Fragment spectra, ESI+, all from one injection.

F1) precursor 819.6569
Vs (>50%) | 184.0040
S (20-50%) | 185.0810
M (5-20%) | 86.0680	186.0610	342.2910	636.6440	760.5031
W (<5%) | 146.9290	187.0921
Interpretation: Tentative composition C45H92N2O8P+. A better scan would help confirm this. Eluted at 30.3 min.

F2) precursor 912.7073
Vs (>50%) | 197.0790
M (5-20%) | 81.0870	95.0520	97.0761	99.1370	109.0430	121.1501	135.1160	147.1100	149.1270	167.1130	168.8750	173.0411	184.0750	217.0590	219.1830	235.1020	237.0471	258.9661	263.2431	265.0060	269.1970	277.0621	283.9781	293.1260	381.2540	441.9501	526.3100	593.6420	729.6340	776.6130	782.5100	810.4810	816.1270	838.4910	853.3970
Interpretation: Tentative composition C59H94NO6+. Eluted at 30.3 min.

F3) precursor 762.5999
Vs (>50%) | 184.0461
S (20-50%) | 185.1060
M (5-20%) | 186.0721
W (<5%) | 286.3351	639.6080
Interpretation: Tentative composition C42H85NO8P+. Eluted at 30.3 min.

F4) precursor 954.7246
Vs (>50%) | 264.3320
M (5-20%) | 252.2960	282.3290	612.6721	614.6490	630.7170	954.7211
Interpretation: Tentative composition C54H100NO12+. A better scan would help confirm this. Some main peaks are unassigned, so the spectrum may be mixed. Eluted at 30.3 min.

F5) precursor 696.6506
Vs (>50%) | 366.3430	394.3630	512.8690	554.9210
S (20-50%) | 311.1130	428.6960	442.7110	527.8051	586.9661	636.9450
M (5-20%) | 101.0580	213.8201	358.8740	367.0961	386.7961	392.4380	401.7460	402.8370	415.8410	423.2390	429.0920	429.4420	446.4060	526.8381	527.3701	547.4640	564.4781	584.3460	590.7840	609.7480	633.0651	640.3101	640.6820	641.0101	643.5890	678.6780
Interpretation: Tentative composition C43H86NO5+. Some main peaks are unassigned, so the spectrum may be mixed. Eluted at 30.3 min.

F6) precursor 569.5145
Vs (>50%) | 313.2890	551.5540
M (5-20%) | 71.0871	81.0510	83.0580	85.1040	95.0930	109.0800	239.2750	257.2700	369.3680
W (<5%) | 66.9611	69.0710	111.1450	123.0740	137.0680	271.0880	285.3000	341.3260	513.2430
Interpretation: Ion formula C35H69O5+; adduct and structure open. A better scan would help confirm this. Some main peaks are unassigned, so the spectrum may be mixed. Eluted at 30.3 min.

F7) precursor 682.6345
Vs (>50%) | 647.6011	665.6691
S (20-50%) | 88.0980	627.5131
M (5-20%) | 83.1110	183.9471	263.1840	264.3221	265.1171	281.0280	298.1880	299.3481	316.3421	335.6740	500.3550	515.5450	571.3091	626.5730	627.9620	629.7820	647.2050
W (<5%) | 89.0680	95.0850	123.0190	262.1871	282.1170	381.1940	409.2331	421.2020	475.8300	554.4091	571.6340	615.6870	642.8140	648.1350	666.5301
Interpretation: Tentative composition C42H84NO5+. Some main peaks are unassigned, so the spectrum may be mixed. Eluted at 30.3 min.

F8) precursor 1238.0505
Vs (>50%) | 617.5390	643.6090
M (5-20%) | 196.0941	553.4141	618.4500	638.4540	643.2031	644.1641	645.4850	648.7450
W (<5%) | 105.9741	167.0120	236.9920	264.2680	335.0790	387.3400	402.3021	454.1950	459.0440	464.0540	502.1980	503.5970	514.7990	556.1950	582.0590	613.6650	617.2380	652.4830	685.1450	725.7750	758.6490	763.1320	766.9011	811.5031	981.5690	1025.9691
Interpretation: Tentative composition C78H141O10+. Another ion of the same compound would help confirm this. Some main peaks are unassigned, so the spectrum may be mixed. Eluted at 30.3 min.

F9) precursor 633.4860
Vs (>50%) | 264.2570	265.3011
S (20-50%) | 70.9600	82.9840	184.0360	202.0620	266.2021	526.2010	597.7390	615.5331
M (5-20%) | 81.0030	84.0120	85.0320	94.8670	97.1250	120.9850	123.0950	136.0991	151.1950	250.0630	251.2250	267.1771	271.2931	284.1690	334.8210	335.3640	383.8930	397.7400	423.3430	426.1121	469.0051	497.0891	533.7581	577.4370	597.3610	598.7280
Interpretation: Tentative composition C37H70KO5+. Another ion of the same compound would help confirm this. Eluted at 30.3 min.

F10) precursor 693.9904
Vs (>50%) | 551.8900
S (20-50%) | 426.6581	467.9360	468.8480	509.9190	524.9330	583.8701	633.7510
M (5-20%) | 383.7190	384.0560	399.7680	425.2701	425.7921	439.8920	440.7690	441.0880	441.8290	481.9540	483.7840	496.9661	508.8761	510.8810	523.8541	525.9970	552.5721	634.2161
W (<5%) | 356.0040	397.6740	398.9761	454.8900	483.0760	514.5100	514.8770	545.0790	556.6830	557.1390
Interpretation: Likely inorganic or metal-containing ion. Estimated probability 0.65. Eluted at 30.3 min.

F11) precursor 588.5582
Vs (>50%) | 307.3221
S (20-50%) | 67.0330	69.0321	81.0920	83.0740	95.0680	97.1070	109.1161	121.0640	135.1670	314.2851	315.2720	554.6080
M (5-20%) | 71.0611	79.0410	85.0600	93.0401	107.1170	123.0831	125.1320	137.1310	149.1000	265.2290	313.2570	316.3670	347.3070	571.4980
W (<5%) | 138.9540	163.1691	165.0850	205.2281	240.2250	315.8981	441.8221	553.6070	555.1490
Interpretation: Unassigned. Eluted at 30.3 min.

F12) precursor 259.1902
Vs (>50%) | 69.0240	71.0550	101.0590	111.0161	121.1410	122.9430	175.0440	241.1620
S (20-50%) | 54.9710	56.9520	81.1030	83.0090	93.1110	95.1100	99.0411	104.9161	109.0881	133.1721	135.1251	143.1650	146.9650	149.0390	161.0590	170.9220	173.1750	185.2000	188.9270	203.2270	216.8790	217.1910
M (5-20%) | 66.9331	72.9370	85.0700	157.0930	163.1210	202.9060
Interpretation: Tentative composition C14H27O4+. Some main peaks are unassigned, so the spectrum may be mixed. Eluted at 30.3 min.

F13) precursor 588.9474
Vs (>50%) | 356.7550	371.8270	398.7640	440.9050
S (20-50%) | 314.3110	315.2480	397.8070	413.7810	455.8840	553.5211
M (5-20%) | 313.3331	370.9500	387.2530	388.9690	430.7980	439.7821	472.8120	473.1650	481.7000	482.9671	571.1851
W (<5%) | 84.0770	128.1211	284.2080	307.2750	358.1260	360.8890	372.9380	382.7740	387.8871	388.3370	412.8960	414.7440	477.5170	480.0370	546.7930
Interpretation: Likely inorganic or metal-containing ion. Estimated probability 0.65. Eluted at 30.3 min.

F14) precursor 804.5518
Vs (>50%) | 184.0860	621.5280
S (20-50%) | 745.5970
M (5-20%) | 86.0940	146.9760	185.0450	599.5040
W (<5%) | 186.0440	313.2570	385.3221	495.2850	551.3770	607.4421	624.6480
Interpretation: Tentative composition C44H80NNaO8P+. A better scan would help confirm this. Eluted at 30.3 min.

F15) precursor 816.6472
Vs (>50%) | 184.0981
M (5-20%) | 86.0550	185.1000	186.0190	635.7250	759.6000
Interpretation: Tentative composition C46H91NO8P+. Eluted at 30.3 min.

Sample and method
Organism or sample type: Homo sapiens
Acquired on: Orbitrap Eclipse
Study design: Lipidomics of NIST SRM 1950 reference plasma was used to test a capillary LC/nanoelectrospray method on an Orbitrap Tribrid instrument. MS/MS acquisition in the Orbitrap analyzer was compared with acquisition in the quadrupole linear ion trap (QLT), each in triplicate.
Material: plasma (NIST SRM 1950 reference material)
Method: MS/MS in quadrupole linear ion trap
Data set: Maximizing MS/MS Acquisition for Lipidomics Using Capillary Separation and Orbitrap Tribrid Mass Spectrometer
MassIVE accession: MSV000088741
